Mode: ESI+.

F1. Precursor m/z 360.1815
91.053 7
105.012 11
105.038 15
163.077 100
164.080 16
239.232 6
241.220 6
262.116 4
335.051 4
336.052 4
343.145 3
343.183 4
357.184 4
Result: Likely Di(propylene glycol) dibenzoate, CC(COCC(C)OC(=O)c1ccccc1)OC(=O)c1ccccc1 or a close isomer (C20H22O5, [M+NH4]+). Likely class: Benzene and substituted derivatives. A better scan would help confirm this. (p = 0.79). It comes off at 1.5 min.
Candidates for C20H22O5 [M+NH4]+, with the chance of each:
  Di(propylene glycol) dibenzoate, CC(COCC(C)OC(=O)c1ccccc1)OC(=O)c1ccccc1, p=0.46
  2-(2-benzoyloxypropoxy)propyl benzoate, CC(COC(=O)c1ccccc1)OCC(C)OC(=O)c1ccccc1, p=0.19
  2-(1-benzoyloxypropan-2-yloxy)propyl benzoate, CC(COC(=O)c1ccccc1)OC(C)COC(=O)c1ccccc1, p=0.09
  3-(3-benzoyloxypropoxy)propyl benzoate, O=C(OCCCOCCCOC(=O)c1ccccc1)c1ccccc1, p=0.08
  something else, p=0.18

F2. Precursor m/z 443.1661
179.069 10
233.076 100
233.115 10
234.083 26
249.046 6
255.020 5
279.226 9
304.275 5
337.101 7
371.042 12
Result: Ion formula probably C22H28NaO8+. A better scan would help confirm this. Some main peaks are unassigned, so the spectrum may be mixed. It comes off at 1.6 min.

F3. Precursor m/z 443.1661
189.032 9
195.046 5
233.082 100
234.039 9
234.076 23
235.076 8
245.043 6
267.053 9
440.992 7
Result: The ion is C22H28NaO8+. A better scan would help confirm this. (p = 0.95). It comes off at 1.7 min.

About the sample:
MS platform: maXis
This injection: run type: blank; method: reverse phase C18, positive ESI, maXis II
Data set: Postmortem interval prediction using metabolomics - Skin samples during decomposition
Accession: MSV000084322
